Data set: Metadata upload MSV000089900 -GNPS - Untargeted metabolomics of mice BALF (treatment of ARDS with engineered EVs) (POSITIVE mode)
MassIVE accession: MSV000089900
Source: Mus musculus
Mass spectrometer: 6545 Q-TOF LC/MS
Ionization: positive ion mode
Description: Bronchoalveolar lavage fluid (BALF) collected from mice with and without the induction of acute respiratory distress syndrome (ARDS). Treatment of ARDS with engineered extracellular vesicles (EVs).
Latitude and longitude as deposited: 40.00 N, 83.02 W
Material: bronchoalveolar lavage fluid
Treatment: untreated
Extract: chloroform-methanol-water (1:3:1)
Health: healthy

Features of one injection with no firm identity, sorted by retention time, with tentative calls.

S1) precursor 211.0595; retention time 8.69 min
strong (>30%): 149.0224 [C8H5O3+ loss of C2H6O2]
medium (5-30%): 65.0365 79.0532 [C6H7+] 84.9581 121.0275 [C7H5O2+ loss of C3H6O3] 135.0790 160.9721 161.0214 164.9835 174.8714
weak (<5%): 90.9718 113.0564 128.9650 144.9323 145.0304 146.9348 146.9586 152.1749 164.1175 172.9310 175.0378 178.9088 178.9599 178.9771 190.9415 191.8155 192.9340 204.9424
Likely formula C10H10O5 ([M+H]+, ion C10H11O5+).
Possible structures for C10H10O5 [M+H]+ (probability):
  4-[(2-hydroxyethoxy)carbonyl]benzoic acid, O=C(O)c1ccc(C(=O)OCCO)cc1, p=0.14
  other, p=0.86

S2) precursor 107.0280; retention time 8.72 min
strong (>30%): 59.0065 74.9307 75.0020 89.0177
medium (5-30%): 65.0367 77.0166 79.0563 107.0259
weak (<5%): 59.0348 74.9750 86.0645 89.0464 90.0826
Mass differences fit H2O to 89.0177, CH2O to 77.0166, CH4O to 75.0020. Formula: undetermined. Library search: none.

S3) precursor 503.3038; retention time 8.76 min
strong (>30%): 89.0592 [C4H9O2+] 133.0853 [C6H13O3+]
medium (5-30%): 73.0655 [C4H9O+] 87.0437 [C4H7O2+] 177.1084 239.1435 [C17H19O+] 255.0464 320.9143 392.7800 402.9918 423.2881
weak (<5%): 114.0553 117.0925 175.0947 [C8H15O4+] 267.0802 283.0845 312.8777 324.1134 334.9134 350.9496 352.7612 378.0605 379.2494 387.1397 399.7823 437.8444 438.8557 468.8187
[M+H]+ of C22H46O12, probably undecaethylene glycol, OCCOCCOCCOCCOCCOCCOCCOCCOCCOCCOCCO.
Possible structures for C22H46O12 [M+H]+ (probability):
  undecaethylene glycol, OCCOCCOCCOCCOCCOCCOCCOCCOCCOCCOCCO, p=0.70
  other, p=0.30

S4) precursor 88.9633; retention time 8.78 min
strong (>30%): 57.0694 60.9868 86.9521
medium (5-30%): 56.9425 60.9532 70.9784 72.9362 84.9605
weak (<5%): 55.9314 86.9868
Reads as inorganic or metal-containing ion.

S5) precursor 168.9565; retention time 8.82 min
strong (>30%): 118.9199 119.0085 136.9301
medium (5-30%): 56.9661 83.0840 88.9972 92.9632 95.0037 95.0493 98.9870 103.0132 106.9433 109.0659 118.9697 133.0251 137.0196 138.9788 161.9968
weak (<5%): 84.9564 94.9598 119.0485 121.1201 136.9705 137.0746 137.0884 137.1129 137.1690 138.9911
Reads as inorganic or metal-containing ion.

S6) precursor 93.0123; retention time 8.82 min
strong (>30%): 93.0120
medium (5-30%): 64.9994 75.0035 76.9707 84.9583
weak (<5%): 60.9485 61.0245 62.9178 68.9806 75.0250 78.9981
Reads as inorganic or metal-containing ion. A better scan would help confirm this.

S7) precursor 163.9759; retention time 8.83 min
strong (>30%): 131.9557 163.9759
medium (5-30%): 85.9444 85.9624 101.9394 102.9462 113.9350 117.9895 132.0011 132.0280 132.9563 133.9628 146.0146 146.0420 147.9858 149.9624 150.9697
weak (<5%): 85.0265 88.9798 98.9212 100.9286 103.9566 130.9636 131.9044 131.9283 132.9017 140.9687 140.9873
Reads as inorganic or metal-containing ion.

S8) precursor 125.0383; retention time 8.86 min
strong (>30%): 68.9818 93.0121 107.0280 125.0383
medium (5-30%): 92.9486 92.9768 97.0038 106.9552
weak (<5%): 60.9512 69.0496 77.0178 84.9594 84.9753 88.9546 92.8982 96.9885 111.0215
Probably not a sample metabolite as such: aluminium adduct ion, AlC2H10O4+.

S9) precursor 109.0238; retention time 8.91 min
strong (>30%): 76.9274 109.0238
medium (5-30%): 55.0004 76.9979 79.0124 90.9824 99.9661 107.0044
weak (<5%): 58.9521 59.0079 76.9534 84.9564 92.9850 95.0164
Mass differences fit CH2O to 79.0124, CH4O to 76.9979. Formula: undetermined. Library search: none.

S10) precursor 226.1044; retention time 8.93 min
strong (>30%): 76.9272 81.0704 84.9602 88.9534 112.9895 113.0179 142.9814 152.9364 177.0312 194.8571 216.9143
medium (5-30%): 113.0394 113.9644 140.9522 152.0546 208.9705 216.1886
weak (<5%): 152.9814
Ion formula probably C9H17NNaO4+. This ion alone may not settle the call. Much of the strong signal is not assigned to this ion.

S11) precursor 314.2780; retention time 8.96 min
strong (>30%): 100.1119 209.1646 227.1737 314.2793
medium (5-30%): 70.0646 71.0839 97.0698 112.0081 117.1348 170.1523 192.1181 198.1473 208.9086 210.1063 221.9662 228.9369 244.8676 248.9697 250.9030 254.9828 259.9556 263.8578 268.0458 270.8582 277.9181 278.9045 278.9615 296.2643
Composition C17H36N3O2+; not identified further. A better scan would help confirm this.

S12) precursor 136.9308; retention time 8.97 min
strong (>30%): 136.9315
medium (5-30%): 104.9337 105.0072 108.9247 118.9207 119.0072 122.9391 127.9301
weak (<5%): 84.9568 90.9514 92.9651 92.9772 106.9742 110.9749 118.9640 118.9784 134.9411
Reads as inorganic or metal-containing ion.

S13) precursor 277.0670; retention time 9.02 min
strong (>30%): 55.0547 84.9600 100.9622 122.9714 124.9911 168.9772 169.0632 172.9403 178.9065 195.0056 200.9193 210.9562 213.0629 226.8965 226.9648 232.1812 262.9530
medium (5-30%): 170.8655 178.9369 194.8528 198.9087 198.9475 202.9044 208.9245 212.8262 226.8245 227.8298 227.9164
Ion formula probably C12H14NaO6+. This ion alone may not settle the call. Much of the strong signal is not assigned to this ion.

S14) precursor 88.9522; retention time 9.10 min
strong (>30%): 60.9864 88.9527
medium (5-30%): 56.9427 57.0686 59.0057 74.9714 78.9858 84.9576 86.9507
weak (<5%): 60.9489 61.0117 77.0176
Reads as inorganic or metal-containing ion.

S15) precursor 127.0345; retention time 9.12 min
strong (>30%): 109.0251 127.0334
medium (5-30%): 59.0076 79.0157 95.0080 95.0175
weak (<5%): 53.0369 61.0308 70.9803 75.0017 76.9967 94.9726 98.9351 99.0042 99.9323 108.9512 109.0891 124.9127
Probably not a sample metabolite as such: magnesium adduct ion, MgC3H7N2O2+. A better scan would help confirm this.

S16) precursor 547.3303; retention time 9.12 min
strong (>30%): 89.0593 [C4H9O2+] 133.0848 [C6H13O3+]
medium (5-30%): 80.9445 84.0404 91.0735 131.0682 203.1075 223.1434 269.1347 321.0862 438.8813 450.9118 474.7589 493.8877
weak (<5%): 251.0891 321.1073 373.1169 386.8829 387.1686 403.8657 435.1635 440.9653 459.2704 462.7730 491.8420 511.8492 514.8780 541.3090
[M+H]+ of C24H50O13, probably dodecaethylene glycol, OCCOCCOCCOCCOCCOCCOCCOCCOCCOCCOCCOCCO.
Possible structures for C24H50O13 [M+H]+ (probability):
  dodecaethylene glycol, OCCOCCOCCOCCOCCOCCOCCOCCOCCOCCOCCOCCO, p=0.83
  OCCOCCOCCOCCOCCOCCCCOCCOCCOCCOCCOCCOO, p=0.03
  other, p=0.14

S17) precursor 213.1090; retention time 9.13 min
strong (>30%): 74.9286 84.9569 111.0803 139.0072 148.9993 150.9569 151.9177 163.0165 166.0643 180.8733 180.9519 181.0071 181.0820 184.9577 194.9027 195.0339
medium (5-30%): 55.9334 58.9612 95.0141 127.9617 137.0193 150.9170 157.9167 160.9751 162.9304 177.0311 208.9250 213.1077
Mass differences fit CH4O to 181.0820. Formula: undetermined. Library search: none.

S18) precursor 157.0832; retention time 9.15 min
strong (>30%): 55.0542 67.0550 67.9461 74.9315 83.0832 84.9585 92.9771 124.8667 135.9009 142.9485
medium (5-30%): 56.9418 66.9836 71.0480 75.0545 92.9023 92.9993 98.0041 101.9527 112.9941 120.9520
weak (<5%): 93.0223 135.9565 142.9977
Mass differences fit C2H2O3 to 83.0832. Formula: undetermined. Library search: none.

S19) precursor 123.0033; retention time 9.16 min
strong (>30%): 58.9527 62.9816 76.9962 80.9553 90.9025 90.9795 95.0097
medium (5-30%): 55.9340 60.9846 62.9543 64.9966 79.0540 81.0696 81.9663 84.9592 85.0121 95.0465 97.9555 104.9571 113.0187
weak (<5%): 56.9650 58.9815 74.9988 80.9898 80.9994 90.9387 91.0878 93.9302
Reads as inorganic or metal-containing ion. A better scan would help confirm this.
